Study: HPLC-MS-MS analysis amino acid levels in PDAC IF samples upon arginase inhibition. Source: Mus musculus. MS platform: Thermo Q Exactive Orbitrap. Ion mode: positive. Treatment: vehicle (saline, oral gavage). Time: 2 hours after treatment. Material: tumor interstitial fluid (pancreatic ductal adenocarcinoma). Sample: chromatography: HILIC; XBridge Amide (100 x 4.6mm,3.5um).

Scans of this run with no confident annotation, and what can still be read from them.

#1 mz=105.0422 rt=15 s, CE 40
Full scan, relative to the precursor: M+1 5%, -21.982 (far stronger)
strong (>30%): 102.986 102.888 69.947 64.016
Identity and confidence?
Ion formula probably C4H6N2Na+. Much of the strong signal is not assigned to this ion.

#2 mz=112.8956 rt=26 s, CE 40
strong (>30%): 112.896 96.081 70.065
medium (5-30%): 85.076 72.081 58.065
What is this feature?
Formula: undetermined. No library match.

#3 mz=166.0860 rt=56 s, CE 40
strong (>30%): 120.081 [C8H10N+ loss of CH2O2]
medium (5-30%): 143.036 130.830 124.087 120.020 [C7H4O2+•] 119.019 103.054 [C8H7+ loss of CH5NO2] 93.069 [C7H9+ loss of C2H3NO2]
What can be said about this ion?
[M+H]+ of C9H11NO2; best candidate, uncertain: Phenylalanine, NC(Cc1ccccc1)C(=O)O. Confidence 0.69. The spectrum may be mixed.
Ranked candidates for C9H11NO2 [M+H]+: 69% Phenylalanine, NC(Cc1ccccc1)C(=O)O; 31% not listed

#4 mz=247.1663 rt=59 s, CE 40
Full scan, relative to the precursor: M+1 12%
strong (>30%): 124.087 [C6H10N3+ loss of C6H9N3]
medium (5-30%): 148.087 [C8H10N3+ loss of C4H9N3]
weak (<5%): 165.113 112.896 83.060
What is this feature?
Ion formula probably C12H19N6+. Confidence 0.74.

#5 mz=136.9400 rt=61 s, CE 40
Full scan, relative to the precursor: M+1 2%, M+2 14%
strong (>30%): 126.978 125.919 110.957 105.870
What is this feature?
Reads as inorganic or metal-containing ion. Confidence 0.65.

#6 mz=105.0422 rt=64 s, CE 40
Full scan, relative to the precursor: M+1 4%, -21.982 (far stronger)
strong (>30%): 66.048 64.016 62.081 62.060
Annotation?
Ion formula probably C4H6N2Na+. Much of the strong signal is not assigned to this ion.

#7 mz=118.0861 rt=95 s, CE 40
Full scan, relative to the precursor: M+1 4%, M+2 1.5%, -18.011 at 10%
strong (>30%): 74.060 [C3H8NO+ loss of C2H4O] 56.050 [C3H6N+ loss of C2H6O2]
medium (5-30%): 104.529 96.571 86.694 82.306 69.591 63.357 56.849
Identity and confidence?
The ion is C5H12NO2+. Confidence 0.99.

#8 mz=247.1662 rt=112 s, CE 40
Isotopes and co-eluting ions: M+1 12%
strong (>30%): 124.087 [C6H10N3+ loss of C6H9N3]
medium (5-30%): 148.087 [C8H10N3+ loss of C4H9N3]
weak (<5%): 165.113 112.896 83.060
What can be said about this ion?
Ion formula probably C12H19N6+. Confidence 0.74.

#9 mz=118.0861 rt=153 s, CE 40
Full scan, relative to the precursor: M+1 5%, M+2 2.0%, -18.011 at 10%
strong (>30%): 72.081 [C4H10N+ loss of CH2O2]
medium (5-30%): 55.055 [C4H7+ loss of CH5NO2]
weak (<5%): 118.086 [C5H12NO2+ precursor]
What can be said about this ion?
The ion is C5H12NO2+. Likely class: Carboxylic acids and derivatives. Confidence 1.00.

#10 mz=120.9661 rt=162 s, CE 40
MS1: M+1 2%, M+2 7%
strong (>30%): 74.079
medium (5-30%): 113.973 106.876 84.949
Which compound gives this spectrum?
Reads as inorganic or metal-containing ion. Confidence 0.65.

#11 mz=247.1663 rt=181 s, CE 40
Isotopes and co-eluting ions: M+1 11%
strong (>30%): 124.087 [C6H10N3+ loss of C6H9N3]
medium (5-30%): 148.087 [C8H10N3+ loss of C4H9N3]
weak (<5%): 165.114 83.060
Best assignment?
Ion formula probably C12H19N6+. Confidence 0.74.

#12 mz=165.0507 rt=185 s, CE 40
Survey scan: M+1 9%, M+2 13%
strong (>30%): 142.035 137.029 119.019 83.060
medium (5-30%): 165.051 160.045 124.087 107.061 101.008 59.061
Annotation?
Likely magnesium adduct ion: MgC6H9N2O2+. Confidence 0.94.

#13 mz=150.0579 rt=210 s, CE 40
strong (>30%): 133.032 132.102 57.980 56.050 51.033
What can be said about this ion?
Ion formula probably C5H12NO2S+.

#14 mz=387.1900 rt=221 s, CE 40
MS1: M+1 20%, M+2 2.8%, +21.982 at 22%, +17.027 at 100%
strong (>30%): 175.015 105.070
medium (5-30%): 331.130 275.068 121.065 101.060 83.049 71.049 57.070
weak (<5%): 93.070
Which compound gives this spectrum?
By mass alone: 121.065 C8H9O+, 105.070 C8H9+, 101.060 C5H9O2+, 83.049 C5H7O+, 71.049 C4H7O+, 57.070 C4H9+. Formula: undetermined. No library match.

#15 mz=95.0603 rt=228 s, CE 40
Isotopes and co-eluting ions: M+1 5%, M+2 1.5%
strong (>30%): 95.060 [C5H7N2+ precursor] 54.034 [C3H4N+ loss of C2H3N]
medium (5-30%): 51.011
Which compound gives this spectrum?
The ion is C5H7N2+. A better scan would help confirm this. Confidence 0.98.

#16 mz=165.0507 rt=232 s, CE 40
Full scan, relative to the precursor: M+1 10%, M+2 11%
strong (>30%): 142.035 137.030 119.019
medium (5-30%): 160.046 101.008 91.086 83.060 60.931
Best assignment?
Likely magnesium adduct ion: MgC6H9N2O2+. Confidence 0.76.

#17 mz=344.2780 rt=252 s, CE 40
strong (>30%): 241.236 85.028 [C4H5O2+]
medium (5-30%): 255.231 [C16H31O2+ loss of C3H7NO2] 240.231 112.895 95.085 [C7H11+] 89.060 60.081 [C3H10N+] 59.060 57.070 [C4H9+]
Which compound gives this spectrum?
Ion formula probably C19H38NO4+. Likely class: Fatty Acyls. Confidence 0.87. The spectrum may be mixed.

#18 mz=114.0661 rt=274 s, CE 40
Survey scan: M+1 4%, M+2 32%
strong (>30%): 114.066 [C4H8N3O+ precursor]
medium (5-30%): 86.071 [C3H8N3+ loss of CO]
weak (<5%): 91.770 85.762 74.235
Best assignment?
Likely formula C4H7N3O ([M+H]+, ion C4H8N3O+). A better scan would help confirm this. Confidence 0.83.
Ranked candidates for C4H7N3O [M+H]+: 23% Creatinine, Cn1cc(O)nc1N; 77% not listed

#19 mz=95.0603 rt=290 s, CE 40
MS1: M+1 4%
strong (>30%): 95.060 [C5H7N2+ precursor] 54.034 [C3H4N+ loss of C2H3N]
medium (5-30%): 52.807
Annotation?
The ion is C5H7N2+. A better scan would help confirm this. Confidence 0.96.

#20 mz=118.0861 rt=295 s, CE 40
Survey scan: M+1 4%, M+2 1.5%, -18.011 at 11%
strong (>30%): 74.060 [C3H8NO+ loss of C2H4O] 56.050 [C3H6N+ loss of C2H6O2]
medium (5-30%): 54.001
What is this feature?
The ion is C5H12NO2+. Confidence 0.99.

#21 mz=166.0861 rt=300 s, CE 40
strong (>30%): 124.087 120.081 [C8H10N+ loss of CH2O2]
medium (5-30%): 166.085 [C9H12NO2+ precursor] 138.031 122.996 120.020 [C7H4O2+•] 99.957 98.980
What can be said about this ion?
Likely formula C9H11NO2 ([M+H]+, ion C9H12NO2+). Confidence 0.83. The spectrum may be mixed.
Ranked candidates for C9H11NO2 [M+H]+: 17% Phenylalanine, NC(Cc1ccccc1)C(=O)O; 83% not listed

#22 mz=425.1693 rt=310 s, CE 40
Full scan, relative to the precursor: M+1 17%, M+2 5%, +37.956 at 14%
strong (>30%): 85.028 [C4H5O2+]
medium (5-30%): 299.056 86.032 81.070 [C6H9+] 69.070 [C5H9+] 60.081 55.054 [C4H7+]
weak (<5%): 405.215 254.814 186.175
Annotation?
[M+K]+ of C16H35O8P; best candidate, uncertain: bis[2-(2-butoxyethoxy)ethyl] hydrogen phosphate, CCCCOCCOCCOP(=O)(O)OCCOCCOCCCC. Likely class: Organic phosphoric acids and derivatives. Another ion of the same compound would help confirm this. Confidence 0.64.

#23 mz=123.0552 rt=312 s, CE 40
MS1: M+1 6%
strong (>30%): 123.055 [C6H7N2O+ precursor]
medium (5-30%): 80.050 [C5H6N+ loss of HNCO]
weak (<5%): 106.029 [C6H4NO+ loss of NH3] 96.044 [C5H6NO+ loss of HCN] 78.034 [C5H4N+ loss of CH3NO]
Annotation?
Likely Nicotinamide, NC(=O)c1cccnc1 (C6H6N2O, [M+H]+). Likely class: Pyridines and derivatives. Confidence 0.90.
Ranked candidates for C6H6N2O [M+H]+: 90% Nicotinamide, NC(=O)c1cccnc1; 10% not listed

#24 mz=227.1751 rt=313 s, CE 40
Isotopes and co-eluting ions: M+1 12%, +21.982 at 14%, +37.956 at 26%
strong (>30%): 100.112 [C6H14N+ loss of C6H9NO2]
medium (5-30%): 209.165 [C12H21N2O+ loss of H2O] 83.085 [C6H11+ loss of C6H12N2O2] 55.055 [C4H7+ loss of C8H16N2O2]
weak (<5%): 227.176 [C12H23N2O2+ precursor]
Identity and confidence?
[M+H]+ of C12H22N2O2; best candidate, uncertain: 1,8-diazacyclotetradecane-2,7-dione, O=C1CCCCC(=O)NCCCCCCN1. Confidence 0.64.
Ranked candidates for C12H22N2O2 [M+H]+: 64% 1,8-diazacyclotetradecane-2,7-dione, O=C1CCCCC(=O)NCCCCCCN1; 36% not listed

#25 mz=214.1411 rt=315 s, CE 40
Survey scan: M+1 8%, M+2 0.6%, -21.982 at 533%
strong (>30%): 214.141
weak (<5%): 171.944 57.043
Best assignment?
The ion is C9H21NNaO3+. Another ion of the same compound would help confirm this.

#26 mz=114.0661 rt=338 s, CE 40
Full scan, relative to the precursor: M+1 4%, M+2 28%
strong (>30%): 114.066 [C4H8N3O+ precursor]
medium (5-30%): 86.071 [C3H8N3+ loss of CO]
weak (<5%): 104.082 104.032 100.117 72.044 [C3H6NO+ loss of CH2N2] 68.961 68.050
Best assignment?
Tentatively Creatinine, CN1CC(=O)NC1=N or a related isomer (C4H7N3O, [M+H]+). Confidence 0.52.
Ranked candidates: 26% Creatinine, CN1CC(=O)NC1=N as [M+H]+; 7% Creatine, CN(CC(=O)O)C(=N)N as [M+H-H2O]+; 67% not listed

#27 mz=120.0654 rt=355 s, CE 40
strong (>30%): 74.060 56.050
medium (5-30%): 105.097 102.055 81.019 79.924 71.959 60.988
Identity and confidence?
Mass differences fit CH2O2 to 74.060, CH2O2 + H2O to 56.050. Candidate ion formulas, none certain: C4H10NO3+ (53% of fragment height). The first would be C4H9NO3 as [M+H]+. If C4H10NO3+: fragments: 102.055 C4H8NO2+, 74.060 C3H8NO+, 56.050 C3H6N+. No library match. The spectrum may be mixed.

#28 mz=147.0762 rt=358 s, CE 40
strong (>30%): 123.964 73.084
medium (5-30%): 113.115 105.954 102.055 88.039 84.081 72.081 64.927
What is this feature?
Likely formula C5H10N2O3 ([M+H]+, ion C5H11N2O3+). Much of the strong signal is not assigned to this ion. The spectrum may be mixed.

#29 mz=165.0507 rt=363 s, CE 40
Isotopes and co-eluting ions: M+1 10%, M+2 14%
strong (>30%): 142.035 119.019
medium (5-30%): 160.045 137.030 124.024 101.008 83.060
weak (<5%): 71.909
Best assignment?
Likely magnesium adduct ion: MgC6H9N2O2+. Confidence 0.76.

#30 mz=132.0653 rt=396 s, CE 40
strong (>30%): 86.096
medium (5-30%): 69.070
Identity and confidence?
The ion is C5H10NO3+. A better scan would help confirm this. Much of the strong signal is not assigned to this ion. The spectrum may be mixed.
